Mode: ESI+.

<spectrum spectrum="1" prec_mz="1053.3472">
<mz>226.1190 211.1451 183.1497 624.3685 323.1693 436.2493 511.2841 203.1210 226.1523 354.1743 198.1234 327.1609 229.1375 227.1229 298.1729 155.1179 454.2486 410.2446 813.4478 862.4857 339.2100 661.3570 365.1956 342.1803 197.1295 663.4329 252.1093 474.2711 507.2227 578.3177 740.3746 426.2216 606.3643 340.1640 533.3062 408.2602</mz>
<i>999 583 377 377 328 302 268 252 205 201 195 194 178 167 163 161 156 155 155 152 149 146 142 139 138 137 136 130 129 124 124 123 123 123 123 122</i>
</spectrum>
Small ions: 155.1179 C8H15N2O+. tR 5.4 min.

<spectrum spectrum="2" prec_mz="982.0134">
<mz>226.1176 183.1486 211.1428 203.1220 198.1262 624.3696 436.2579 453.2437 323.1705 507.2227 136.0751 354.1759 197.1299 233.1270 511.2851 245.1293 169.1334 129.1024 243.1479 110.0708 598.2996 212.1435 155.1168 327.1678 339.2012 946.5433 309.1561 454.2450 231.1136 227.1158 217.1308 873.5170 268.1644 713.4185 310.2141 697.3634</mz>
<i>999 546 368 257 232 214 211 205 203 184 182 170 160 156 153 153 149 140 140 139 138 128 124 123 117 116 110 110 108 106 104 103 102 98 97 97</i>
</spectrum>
Small ions: 169.1334 C9H17N2O+, 129.1024 C6H13N2O+, 110.0708 C5H8N3+. tR 5.2 min.

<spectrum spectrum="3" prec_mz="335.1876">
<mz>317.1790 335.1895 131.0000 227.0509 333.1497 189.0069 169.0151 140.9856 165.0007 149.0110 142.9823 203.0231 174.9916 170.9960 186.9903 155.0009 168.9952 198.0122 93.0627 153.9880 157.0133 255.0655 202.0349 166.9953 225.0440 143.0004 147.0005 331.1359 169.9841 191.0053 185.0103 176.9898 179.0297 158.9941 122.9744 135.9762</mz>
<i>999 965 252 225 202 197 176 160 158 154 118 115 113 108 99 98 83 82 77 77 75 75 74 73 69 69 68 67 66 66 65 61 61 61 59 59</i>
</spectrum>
Not annotated. tR 7.7 min.

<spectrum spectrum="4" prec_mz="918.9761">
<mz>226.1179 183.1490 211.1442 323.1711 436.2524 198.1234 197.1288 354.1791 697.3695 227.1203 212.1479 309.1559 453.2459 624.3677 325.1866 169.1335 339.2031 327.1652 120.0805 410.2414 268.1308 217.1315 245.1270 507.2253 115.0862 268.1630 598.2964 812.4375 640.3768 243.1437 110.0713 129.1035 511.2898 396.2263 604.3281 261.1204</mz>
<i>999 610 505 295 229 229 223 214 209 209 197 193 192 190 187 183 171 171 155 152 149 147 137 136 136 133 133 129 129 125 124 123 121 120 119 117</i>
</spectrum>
Small ions: 169.1335 C9H17N2O+, 120.0805 C8H10N+, 115.0862 C5H11N2O+, 110.0713 C5H8N3+. Commonly read as 120.0805 (phenylalanine immonium), though other structures fit. tR 5.2 min.

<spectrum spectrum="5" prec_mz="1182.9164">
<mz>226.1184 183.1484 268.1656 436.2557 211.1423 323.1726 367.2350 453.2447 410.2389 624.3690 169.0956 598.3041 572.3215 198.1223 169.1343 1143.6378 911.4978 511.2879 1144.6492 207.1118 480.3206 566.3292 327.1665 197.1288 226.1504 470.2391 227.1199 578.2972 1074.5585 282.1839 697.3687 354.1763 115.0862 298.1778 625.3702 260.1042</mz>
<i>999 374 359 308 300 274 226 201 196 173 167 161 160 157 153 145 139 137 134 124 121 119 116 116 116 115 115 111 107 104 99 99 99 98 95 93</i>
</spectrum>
Small ions: 169.1343 C9H17N2O+, 115.0862 C5H11N2O+. tR 5.2 min.

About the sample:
Organism or sample type: Homo sapiens
MS platform: maXis
Study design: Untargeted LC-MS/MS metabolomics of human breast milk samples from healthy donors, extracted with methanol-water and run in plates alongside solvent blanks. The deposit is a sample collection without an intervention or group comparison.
Extract: methanol-water (4:1)
Method: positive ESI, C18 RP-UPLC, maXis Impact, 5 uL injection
Material: breast milk
Clinical group: healthy
Repository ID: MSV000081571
